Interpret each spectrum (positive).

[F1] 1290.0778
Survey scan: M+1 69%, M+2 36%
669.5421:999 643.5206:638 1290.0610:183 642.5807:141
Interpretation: Composition C82H145O10+; not identified further. Another ion of the same compound would help confirm this. Some main peaks are unassigned, so the spectrum may be mixed. Eluted at 12.2 min. CE 25.

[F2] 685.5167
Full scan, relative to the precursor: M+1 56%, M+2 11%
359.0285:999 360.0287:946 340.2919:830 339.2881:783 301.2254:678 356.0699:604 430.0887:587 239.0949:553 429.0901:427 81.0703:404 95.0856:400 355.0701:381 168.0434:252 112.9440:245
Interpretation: Composition C41H74KO5+; not identified further. Another ion of the same compound would help confirm this. Eluted at 12.2 min. CE 25.

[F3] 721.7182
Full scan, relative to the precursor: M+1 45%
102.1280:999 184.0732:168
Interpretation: By mass alone: 102.1280 C6H16N+. Tentative formulas, best first: C46H93N2O3+ (score 0.12, explains 48%). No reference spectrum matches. Eluted at 12.2 min. CE 25.

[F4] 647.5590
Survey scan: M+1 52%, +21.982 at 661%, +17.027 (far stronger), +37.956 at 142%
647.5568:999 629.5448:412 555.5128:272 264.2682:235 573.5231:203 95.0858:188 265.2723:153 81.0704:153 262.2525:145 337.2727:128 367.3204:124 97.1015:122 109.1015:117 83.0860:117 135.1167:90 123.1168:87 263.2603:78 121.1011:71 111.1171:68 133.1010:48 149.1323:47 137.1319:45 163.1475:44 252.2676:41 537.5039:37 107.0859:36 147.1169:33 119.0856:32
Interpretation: By mass alone: 149.1323 C11H17+, 147.1169 C11H15+, 135.1167 C10H15+, 133.1010 C10H13+, 123.1168 C9H15+, 121.1011 C9H13+, 119.0856 C9H11+, 111.1171 C8H15+, 109.1015 C8H13+, 107.0859 C8H11+, 97.1015 C7H13+, 95.0858 C7H11+, 83.0860 C6H11+, 81.0704 C6H9+. No confident formula. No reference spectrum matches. Eluted at 12.2 min. CE 25.

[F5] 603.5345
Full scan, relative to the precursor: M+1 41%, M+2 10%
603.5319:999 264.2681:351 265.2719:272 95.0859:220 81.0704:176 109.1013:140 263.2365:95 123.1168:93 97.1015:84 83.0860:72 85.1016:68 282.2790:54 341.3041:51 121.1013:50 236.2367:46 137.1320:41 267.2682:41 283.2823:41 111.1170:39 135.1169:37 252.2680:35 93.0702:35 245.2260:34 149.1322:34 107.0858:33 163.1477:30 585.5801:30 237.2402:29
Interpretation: By mass alone: 163.1477 C12H19+, 149.1322 C11H17+, 137.1320 C10H17+, 135.1169 C10H15+, 123.1168 C9H15+, 121.1013 C9H13+, 111.1170 C8H15+, 109.1013 C8H13+, 107.0858 C8H11+, 97.1015 C7H13+, 95.0859 C7H11+, 93.0702 C7H9+, 85.1016 C6H13+, 83.0860 C6H11+, 81.0704 C6H9+. No confident formula. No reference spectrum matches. Eluted at 12.2 min. CE 25.

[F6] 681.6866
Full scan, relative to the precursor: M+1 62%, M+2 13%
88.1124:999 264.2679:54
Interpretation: Tentative formulas, best first: C43H89N2O3+ (score 0.77, explains 64%). Top candidate: [M+H]+ of C43H88N2O3. Under C43H89N2O3+: peaks explained: 264.2679 C18H34N+, 88.1124 C5H14N+. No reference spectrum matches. Eluted at 12.2 min. CE 25.

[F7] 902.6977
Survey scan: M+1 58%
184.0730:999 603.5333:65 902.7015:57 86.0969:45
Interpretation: Probably PC O-46:7, C54H96NO7P, as [M+H]+. Eluted at 12.2 min. CE 25.
Fragment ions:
- 86.0969: C5H12N+
- 184.0730: C5H15NO4P+
- 603.5333: C39H71O4+
- 902.7015: C54H97NO7P+ (precursor)

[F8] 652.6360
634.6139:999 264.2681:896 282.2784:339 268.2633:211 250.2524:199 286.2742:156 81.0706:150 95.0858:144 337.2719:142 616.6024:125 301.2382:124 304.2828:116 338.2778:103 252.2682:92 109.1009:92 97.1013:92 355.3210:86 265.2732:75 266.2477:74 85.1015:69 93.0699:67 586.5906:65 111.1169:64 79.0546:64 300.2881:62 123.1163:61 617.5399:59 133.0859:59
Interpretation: By mass alone: 123.1163 C9H15+, 111.1169 C8H15+, 109.1009 C8H13+, 97.1013 C7H13+, 95.0858 C7H11+, 93.0699 C7H9+, 85.1015 C6H13+, 81.0706 C6H9+, 79.0546 C6H7+. No confident formula. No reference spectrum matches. Eluted at 12.2 min. CE 25.

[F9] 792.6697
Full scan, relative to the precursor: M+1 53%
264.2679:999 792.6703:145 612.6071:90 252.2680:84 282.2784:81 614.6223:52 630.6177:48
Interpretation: Tentatively the lipid HexCer 42:2;O2 (C48H91NO8, [M+H-H2O]+). Eluted at 12.3 min. CE 25.
Fragment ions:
- 252.2680: C17H34N+
- 264.2679: C18H34N+
- 282.2784: C18H36NO+
- 612.6071: C42H78NO+
- 614.6223: C42H80NO+
- 630.6177: C42H80NO2+
- 792.6703: C48H90NO7+ (precursor)

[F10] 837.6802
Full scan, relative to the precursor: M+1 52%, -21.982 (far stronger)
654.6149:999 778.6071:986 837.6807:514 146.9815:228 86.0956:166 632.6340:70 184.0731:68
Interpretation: Probably SM 42:1;O2, C47H95N2O6P, as [M+Na]+. Eluted at 12.3 min. CE 25.
Fragment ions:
- 86.0956: C5H12N+
- 146.9815: C2H5NaO4P+
- 654.6149: C42H81NNaO2+
- 778.6071: C44H86NNaO6P+
- 837.6807: C47H95N2NaO6P+ (precursor)

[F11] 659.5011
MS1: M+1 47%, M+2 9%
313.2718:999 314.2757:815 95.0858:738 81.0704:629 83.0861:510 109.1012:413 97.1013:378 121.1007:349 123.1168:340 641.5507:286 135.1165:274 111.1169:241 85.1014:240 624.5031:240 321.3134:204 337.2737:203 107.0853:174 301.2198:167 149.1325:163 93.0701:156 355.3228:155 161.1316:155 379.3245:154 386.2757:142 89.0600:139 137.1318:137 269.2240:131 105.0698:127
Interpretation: Composition C39H72KO5+; not identified further. Likely class: Glycerolipids. Another ion of the same compound would help confirm this. Eluted at 12.3 min. CE 25.
Fragment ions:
- 81.0704: C6H9+
- 83.0861: C6H11+
- 85.1014: C6H13+
- 93.0701: C7H9+
- 95.0858: C7H11+
- 97.1013: C7H13+
- 105.0698: C8H9+
- 107.0853: C8H11+
- 109.1012: C8H13+
- 111.1169: C8H15+
- 121.1007: C9H13+
- 123.1168: C9H15+
- 135.1165: C10H15+
- 137.1318: C10H17+
- 149.1325: C11H17+
- 337.2737: C21H37O3+
- 355.3228: C22H43O3+

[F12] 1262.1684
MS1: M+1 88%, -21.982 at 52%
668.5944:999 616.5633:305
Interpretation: Composition C80H154N2NaO6+; not identified further. Another ion of the same compound would help confirm this. Some main peaks are unassigned, so the spectrum may be mixed. Eluted at 12.3 min. CE 25.

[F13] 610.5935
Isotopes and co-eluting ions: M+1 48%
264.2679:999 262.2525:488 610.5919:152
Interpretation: Ion formula probably C42H76NO+. Eluted at 12.3 min. CE 25.
Fragment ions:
- 262.2525: C18H32N+
- 264.2679: C18H34N+
- 610.5919: C42H76NO+ (precursor)

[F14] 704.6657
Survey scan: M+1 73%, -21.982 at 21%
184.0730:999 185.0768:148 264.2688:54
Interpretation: Tentative formulas, best first: C47H87NNaO+ (score 0.47, explains 61%). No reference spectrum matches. Eluted at 12.3 min. CE 25.

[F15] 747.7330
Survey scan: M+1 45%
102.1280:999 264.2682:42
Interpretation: Tentative formulas, best first: C48H95N2O3+ (score 0.70, explains 83%). Top candidate: [M+H]+ of C48H94N2O3. Under C48H95N2O3+: main product ions: 264.2682 C18H34N+, 102.1280 C6H16N+. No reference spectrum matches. Eluted at 12.3 min. CE 25.

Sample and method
Species: Mus musculus
MS platform: Thermo Q Exactive Plus Orbitrap
Treatment: 24 h fasting then N-acetylcysteine
Genotype: wild type
Method: positive mode, reversed phase C18
Material: liver
Time: 3 h NAC
Sample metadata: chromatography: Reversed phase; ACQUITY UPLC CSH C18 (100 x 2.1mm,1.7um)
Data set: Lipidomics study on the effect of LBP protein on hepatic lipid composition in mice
